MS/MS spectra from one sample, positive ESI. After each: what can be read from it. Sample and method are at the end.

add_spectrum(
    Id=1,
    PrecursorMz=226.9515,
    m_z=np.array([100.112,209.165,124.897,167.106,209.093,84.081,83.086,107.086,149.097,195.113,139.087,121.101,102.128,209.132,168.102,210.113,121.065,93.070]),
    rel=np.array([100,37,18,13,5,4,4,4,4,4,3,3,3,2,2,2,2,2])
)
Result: Reads as inorganic or metal-containing ion. This scan alone may not settle the call. Estimated probability 0.78. It comes off at 0.6 min.

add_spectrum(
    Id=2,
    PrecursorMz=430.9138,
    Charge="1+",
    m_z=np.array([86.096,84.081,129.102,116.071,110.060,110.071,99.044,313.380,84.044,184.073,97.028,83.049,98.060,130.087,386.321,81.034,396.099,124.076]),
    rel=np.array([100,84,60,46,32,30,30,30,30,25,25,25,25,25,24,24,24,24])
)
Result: Reads as inorganic or metal-containing ion. This scan alone may not settle the call. Estimated probability 0.78. It comes off at 0.7 min.

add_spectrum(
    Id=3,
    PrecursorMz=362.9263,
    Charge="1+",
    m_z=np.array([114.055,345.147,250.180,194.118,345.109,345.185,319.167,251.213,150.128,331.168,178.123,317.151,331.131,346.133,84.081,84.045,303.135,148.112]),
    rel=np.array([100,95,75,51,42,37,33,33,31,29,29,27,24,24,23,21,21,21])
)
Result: Reads as inorganic or metal-containing ion. This scan alone may not settle the call. Estimated probability 0.78. It comes off at 0.7 min.

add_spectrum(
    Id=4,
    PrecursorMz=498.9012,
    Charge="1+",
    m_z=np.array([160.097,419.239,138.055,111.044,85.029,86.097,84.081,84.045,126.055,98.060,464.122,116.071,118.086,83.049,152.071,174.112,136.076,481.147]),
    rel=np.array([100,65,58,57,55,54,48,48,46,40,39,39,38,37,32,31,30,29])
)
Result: Reads as inorganic or metal-containing ion. This scan alone may not settle the call. Estimated probability 0.78. It comes off at 0.7 min.

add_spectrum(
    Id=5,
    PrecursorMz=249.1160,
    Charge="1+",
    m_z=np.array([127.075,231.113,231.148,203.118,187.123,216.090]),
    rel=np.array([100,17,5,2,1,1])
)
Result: Small ions: 127.075 C7H11O2+. Formula candidates: C11H21O4S+ 0.14. It comes off at 0.7 min.

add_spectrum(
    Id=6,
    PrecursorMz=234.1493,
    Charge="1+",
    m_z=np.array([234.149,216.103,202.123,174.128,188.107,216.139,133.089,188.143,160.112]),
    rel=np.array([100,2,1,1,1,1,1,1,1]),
    assignment=["C14H20NO2+ precursor","","C13H16NO+ loss of CH4O","C12H16N+ loss of C2H4O2","C12H14NO+ loss of C2H6O","C14H18NO+ loss of H2O","","C13H18N+ loss of CH2O2","C11H14N+ loss of C3H6O2"]
)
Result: Ion formula C14H20NO2+; adduct and structure open. Estimated probability 1.00. It comes off at 0.7 min.

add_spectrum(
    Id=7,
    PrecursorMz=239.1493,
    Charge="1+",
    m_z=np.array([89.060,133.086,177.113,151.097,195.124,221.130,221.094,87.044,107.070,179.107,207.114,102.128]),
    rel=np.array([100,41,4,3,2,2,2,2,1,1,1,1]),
    assignment=["C4H9O2+ (piece *CCOCCO)","C6H13O3+ (piece *CCOCCOCCO)","","","","","","","","","",""]
)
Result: [M+H]+ of C10H22O6, probably pentaethylene glycol, OCCOCCOCCOCCOCCO. Class: Organooxygen compounds. Estimated probability 0.85. It comes off at 0.7 min.
Candidates for C10H22O6 [M+H]+, with the chance of each: pentaethylene glycol, OCCOCCOCCOCCOCCO (85%); none of these (15%)

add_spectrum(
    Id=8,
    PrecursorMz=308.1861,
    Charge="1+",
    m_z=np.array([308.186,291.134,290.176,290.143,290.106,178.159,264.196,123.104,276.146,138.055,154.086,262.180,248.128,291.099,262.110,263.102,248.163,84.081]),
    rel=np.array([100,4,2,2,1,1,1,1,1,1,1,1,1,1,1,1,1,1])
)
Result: Ion formula C17H26NO4+; adduct and structure open. This scan alone may not settle the call. It comes off at 0.7 min.

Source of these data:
Source given for the study: Ocean Environmental Samples
MS platform: Q Exactive
Method: Q Exactive
Title: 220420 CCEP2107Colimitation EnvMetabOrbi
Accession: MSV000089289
